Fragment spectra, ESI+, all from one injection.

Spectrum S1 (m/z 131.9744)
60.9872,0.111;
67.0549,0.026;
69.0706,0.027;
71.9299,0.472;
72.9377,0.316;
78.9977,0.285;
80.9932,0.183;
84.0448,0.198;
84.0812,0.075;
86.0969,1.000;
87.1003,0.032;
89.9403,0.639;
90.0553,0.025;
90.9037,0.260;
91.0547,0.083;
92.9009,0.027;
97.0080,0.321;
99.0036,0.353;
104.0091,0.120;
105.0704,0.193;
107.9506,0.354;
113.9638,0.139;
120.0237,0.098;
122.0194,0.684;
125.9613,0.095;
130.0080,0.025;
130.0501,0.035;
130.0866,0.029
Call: Reads as inorganic or metal-containing ion. A better scan would help confirm this. Elutes at 6.6 min.

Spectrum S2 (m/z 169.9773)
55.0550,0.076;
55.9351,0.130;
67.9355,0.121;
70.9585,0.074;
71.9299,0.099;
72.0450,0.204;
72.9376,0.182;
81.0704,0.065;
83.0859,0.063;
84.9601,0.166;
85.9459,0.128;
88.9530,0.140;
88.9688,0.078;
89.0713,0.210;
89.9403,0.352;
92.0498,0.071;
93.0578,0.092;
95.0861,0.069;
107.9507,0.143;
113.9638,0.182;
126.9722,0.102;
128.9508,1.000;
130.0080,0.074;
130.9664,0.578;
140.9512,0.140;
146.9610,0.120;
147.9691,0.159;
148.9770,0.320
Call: Reads as inorganic or metal-containing ion. Elutes at 6.6 min.

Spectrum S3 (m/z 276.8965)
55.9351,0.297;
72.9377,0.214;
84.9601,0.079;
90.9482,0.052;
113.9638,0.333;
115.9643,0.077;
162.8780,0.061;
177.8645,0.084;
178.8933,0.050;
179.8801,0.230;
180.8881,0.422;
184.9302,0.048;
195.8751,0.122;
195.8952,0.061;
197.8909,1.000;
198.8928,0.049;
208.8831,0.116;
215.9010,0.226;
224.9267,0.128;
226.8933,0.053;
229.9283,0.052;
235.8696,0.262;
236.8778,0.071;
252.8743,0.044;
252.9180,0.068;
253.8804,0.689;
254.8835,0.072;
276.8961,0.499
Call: Reads as inorganic or metal-containing ion. Elutes at 6.6 min.

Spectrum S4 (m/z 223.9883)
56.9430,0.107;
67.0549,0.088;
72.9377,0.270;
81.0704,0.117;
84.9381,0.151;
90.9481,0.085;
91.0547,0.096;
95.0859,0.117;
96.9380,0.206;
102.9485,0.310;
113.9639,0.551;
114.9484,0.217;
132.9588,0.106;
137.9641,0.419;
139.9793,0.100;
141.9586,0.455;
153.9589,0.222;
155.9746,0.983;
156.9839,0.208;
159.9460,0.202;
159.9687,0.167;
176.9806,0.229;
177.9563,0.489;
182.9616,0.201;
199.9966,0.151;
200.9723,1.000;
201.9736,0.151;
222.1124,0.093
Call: Reads as inorganic or metal-containing ion. Elutes at 6.6 min.

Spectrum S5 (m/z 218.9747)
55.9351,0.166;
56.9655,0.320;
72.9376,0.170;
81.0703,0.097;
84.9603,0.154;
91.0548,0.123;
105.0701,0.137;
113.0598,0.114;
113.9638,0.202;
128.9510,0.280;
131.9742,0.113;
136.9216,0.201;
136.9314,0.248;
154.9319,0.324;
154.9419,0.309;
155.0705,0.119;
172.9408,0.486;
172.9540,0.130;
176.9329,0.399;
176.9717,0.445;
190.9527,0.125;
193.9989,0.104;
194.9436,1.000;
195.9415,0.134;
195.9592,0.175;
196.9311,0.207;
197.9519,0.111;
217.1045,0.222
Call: Reads as inorganic or metal-containing ion. Elutes at 6.6 min.

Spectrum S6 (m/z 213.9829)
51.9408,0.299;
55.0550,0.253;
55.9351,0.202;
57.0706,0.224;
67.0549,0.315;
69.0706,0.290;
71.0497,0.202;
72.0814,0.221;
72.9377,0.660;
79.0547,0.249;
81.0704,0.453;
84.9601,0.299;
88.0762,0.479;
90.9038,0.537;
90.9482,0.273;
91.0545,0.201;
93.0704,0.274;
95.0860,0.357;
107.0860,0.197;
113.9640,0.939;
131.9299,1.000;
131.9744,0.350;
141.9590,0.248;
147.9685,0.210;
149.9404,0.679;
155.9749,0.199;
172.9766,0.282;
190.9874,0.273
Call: Likely iron adduct ion: FeC6H9N3Cl+. Elutes at 6.6 min.

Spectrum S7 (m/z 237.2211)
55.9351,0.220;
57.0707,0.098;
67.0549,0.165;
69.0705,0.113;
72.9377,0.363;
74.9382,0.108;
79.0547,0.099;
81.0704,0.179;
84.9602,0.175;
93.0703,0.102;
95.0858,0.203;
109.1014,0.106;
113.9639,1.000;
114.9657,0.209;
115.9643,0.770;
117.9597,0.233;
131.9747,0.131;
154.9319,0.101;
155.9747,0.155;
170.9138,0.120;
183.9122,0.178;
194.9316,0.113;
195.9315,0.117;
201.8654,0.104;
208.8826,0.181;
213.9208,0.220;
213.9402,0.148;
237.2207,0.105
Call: Ion formula C16H29O+; adduct and structure open. Some main peaks are unassigned, so the spectrum may be mixed. Elutes at 6.6 min.

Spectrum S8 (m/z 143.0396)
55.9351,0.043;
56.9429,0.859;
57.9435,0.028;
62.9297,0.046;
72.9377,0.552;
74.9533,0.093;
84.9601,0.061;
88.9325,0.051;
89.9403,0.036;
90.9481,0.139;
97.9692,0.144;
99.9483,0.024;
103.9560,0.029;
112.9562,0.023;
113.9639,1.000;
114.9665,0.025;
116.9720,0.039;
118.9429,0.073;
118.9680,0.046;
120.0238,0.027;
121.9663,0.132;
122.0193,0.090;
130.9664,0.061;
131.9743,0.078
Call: Reads as inorganic or metal-containing ion. A better scan would help confirm this. Elutes at 6.6 min.

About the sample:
Organism or sample type: Mus musculus
MS platform: Q Exactive
Extract: methanol-water (1:1)
Material: heart slices
Latitude and longitude as deposited: 35.19 N, 97.44 W
Method: C8 column, positive mode, Q Exactive
Study: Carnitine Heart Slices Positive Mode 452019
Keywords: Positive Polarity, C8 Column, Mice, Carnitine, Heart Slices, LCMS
